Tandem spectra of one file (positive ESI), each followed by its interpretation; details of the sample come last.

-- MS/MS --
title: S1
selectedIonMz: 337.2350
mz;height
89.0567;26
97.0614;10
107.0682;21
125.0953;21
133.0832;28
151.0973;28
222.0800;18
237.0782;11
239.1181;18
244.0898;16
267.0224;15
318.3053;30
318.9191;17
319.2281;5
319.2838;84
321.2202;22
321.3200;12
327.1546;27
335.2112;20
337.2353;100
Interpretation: Ion formula C18H34NaO4+; adduct and structure open. This ion alone may not settle the call. tR 6.6 min.

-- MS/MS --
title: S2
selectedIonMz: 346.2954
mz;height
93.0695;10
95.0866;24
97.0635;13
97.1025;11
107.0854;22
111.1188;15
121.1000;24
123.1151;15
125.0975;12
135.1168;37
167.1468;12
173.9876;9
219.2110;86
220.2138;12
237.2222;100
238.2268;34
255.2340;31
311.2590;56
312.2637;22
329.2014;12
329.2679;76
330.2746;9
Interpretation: Likely formula C19H36O4 ([M+NH4]+, ion C19H40NO4+). Likely class: Glycerolipids. tR 7.0 min.
Fragment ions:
93.0695: C7H9+
95.0866: C7H11+
97.0635: C6H9O+
97.1025: C7H13+
107.0854: C8H11+
121.1000: C9H13+
135.1168: C10H15+
219.2110: C16H27+
237.2222: C16H29O+
311.2590: C19H35O3+
329.2679: C19H37O4+

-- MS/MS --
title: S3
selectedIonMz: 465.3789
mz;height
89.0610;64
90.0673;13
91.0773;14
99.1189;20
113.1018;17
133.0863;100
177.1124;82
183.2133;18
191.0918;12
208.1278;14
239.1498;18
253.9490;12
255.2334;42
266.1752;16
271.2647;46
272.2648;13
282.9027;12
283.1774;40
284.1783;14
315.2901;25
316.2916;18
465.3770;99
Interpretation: Ion formula probably C25H53O7+. tR 7.2 min.
Fragment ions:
191.0918: C8H15O5+
239.1498: C10H23O6+
255.2334: C16H31O2+
271.2647: C17H35O2+
283.1774: C12H27O7+
315.2901: C19H39O3+
465.3770: C25H53O7+ (precursor)
Possible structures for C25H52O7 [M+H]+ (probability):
CCCCCCCCCCCCCOCCOCCOCCOCCOCCOCCO (0.37)
none of these (0.63)

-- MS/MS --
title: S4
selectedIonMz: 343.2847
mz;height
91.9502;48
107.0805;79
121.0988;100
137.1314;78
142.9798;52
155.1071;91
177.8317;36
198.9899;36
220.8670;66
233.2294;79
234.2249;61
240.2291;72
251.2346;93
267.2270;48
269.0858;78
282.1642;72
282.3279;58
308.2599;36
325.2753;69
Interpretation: Ion formula probably C20H39O4+. This scan alone may not settle the call. Much of the strong signal is not assigned to this ion. tR 7.4 min.

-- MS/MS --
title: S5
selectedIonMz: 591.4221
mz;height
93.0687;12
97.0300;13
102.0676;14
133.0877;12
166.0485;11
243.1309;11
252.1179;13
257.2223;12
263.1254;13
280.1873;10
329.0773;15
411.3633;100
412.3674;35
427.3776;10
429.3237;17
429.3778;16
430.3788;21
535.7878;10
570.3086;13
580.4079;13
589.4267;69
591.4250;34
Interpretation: Ion formula probably C35H59O7+. This scan alone may not settle the call. tR 7.5 min.
Fragment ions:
93.0687: C7H9+
263.1254: C15H19O4+
411.3633: C29H47O+
427.3776: C26H51O4+
429.3237: C24H45O6+
591.4250: C35H59O7+ (precursor)
Possible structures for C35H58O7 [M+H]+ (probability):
CCC(CCC(C)C1CCC2C3C(=O)C=C4CC(OC5OC(CO)C(O)C(O)C5O)CCC4(C)C3CCC12C)C(C)C (0.11)
none of these (0.89)

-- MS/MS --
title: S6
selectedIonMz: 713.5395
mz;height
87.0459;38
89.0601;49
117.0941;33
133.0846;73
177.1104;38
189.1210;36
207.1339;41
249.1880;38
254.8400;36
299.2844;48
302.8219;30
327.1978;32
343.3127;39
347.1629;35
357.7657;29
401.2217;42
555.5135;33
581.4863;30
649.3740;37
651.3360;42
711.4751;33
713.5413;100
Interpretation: Ion formula probably C37H77O12+. This ion alone may not settle the call. Much of the strong signal is not assigned to this ion. tR 7.8 min.

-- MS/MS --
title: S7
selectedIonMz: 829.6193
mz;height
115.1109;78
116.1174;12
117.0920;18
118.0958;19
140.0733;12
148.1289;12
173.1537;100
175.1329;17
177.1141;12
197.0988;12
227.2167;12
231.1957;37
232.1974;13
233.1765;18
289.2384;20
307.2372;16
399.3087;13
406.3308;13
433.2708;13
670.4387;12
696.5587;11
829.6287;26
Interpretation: By mass alone: 117.0920 C6H13O2+, 116.1174 C5H14N3+. tR 7.9 min.

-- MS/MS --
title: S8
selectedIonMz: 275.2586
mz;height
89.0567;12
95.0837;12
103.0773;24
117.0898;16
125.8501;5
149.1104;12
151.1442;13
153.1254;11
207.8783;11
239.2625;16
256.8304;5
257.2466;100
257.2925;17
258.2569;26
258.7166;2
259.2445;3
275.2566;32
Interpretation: Likely formula C16H34O3 ([M+H]+, ion C16H35O3+). This scan alone may not settle the call. tR 7.9 min.
Fragment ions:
117.0898: C6H13O2+
257.2466: C16H33O2+
275.2566: C16H35O3+ (precursor)

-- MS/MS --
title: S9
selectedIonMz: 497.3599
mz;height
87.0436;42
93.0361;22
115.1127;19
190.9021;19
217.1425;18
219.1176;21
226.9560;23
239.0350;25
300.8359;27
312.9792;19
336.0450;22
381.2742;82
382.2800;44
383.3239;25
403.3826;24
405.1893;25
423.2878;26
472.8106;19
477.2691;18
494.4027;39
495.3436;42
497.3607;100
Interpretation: By mass alone: 115.1127 C7H15O+, 87.0436 C4H7O2+. tR 8.2 min.

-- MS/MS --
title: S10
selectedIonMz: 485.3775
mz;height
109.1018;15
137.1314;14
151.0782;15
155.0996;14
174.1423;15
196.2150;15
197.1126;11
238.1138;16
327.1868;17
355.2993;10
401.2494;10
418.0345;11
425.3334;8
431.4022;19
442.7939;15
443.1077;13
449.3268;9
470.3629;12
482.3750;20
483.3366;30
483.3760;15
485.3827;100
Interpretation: Ion formula probably C26H54NaO6+. This ion alone may not settle the call. Much of the strong signal is not assigned to this ion. tR 8.2 min.

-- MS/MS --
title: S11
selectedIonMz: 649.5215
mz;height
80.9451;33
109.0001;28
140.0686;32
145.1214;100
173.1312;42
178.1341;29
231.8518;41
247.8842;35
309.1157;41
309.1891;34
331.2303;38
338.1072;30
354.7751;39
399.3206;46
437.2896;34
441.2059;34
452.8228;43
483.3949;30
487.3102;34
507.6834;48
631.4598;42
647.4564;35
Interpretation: Ion formula probably C36H73O9+. This ion alone may not settle the call. Much of the strong signal is not assigned to this ion. tR 8.2 min.

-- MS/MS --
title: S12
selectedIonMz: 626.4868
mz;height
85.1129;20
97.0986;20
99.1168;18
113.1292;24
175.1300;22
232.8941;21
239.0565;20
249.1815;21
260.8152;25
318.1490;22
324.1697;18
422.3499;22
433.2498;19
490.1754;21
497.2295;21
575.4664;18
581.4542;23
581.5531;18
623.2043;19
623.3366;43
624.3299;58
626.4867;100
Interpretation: By mass alone: 99.1168 C7H15+. tR 8.3 min.

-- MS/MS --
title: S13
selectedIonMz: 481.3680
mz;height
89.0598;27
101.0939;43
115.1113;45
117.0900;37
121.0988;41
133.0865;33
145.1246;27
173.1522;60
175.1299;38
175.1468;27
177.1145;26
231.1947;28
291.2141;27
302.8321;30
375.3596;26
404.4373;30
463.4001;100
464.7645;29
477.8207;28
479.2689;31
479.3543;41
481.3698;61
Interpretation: By mass alone: 89.0598 C4H9O2+. Often a marker: 89.0598 (polyethylene glycol unit); isomers are possible. tR 8.3 min.

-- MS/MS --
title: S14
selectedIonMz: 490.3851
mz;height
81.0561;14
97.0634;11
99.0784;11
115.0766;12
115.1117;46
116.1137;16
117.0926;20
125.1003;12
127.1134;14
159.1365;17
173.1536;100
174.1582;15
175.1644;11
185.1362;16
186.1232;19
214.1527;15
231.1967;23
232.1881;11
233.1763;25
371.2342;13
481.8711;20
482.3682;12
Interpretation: By mass alone: 115.0766 C6H11O2+. tR 8.3 min.

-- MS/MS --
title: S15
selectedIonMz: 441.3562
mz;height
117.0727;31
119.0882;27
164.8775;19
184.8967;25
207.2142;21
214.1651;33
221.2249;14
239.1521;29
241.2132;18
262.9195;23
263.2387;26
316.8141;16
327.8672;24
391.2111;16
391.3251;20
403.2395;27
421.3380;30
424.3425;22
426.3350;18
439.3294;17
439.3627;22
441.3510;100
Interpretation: Ion formula C24H50NaO5+; adduct and structure open. This ion alone may not settle the call. Much of the strong signal is not assigned to this ion. tR 8.3 min.

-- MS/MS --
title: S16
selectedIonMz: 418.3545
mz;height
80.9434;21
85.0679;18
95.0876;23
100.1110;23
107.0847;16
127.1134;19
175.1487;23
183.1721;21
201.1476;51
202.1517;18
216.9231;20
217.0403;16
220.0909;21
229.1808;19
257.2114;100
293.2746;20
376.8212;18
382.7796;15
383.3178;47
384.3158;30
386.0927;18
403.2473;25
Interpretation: Ion formula probably C23H48NO5+. Much of the strong signal is not assigned to this ion. tR 8.4 min.

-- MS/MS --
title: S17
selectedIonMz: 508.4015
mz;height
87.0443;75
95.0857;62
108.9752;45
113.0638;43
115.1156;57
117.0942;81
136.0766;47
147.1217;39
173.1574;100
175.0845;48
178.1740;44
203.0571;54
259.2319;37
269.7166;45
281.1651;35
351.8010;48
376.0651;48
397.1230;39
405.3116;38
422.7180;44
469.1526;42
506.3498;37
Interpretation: By mass alone: 136.0766 C8H10NO+, 95.0857 C7H11+, 87.0443 C4H7O2+. Often a marker: 136.0766 (tyrosine immonium); isomers are possible. tR 8.4 min.

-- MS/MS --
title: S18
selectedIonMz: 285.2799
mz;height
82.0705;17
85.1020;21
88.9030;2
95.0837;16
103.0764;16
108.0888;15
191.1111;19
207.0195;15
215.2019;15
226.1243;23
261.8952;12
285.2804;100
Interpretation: Ion formula probably C18H37O2+. This scan alone may not settle the call. tR 8.5 min.

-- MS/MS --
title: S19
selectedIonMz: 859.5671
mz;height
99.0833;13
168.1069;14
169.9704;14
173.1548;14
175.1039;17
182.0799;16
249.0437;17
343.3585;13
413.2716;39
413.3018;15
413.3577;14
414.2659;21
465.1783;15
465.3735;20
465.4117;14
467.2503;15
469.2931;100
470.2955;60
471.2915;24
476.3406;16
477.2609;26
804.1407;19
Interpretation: By mass alone: 173.1548 C10H21O2+. tR 8.7 min.

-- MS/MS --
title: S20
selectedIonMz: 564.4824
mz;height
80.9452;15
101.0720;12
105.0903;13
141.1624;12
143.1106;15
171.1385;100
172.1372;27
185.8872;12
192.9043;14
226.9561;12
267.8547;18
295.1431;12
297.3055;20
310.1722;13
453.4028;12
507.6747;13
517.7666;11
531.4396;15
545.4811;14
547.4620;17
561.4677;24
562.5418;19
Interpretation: By mass alone: 141.1624 C10H21+, 105.0903 C5H13O2+, 101.0720 C4H9N2O+. tR 9.3 min.

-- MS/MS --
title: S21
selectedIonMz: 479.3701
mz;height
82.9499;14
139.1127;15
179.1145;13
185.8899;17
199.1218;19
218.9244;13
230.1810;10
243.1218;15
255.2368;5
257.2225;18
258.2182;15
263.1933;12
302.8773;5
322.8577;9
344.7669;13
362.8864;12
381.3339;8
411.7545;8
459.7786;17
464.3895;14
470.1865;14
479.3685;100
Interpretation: Ion formula probably C27H52NaO5+. This ion alone may not settle the call. tR 9.4 min.

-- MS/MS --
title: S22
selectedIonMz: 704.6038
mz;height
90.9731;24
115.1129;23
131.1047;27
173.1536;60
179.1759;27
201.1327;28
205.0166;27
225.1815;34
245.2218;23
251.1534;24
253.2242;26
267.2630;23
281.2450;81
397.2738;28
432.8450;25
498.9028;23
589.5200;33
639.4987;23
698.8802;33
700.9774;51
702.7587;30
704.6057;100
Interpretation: By mass alone: 115.1129 C7H15O+. tR 9.8 min.

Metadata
Sample origin: Homo sapiens
Instrument: maXis
Study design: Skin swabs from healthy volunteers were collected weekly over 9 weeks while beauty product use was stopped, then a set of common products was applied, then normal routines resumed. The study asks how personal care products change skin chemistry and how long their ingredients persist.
Material: skin swab, Arm
Time: week 5.5
Treatment: common beauty products applied
Method: C18 positive ESI, maXis Q-TOF
Clinical group: healthy
Title: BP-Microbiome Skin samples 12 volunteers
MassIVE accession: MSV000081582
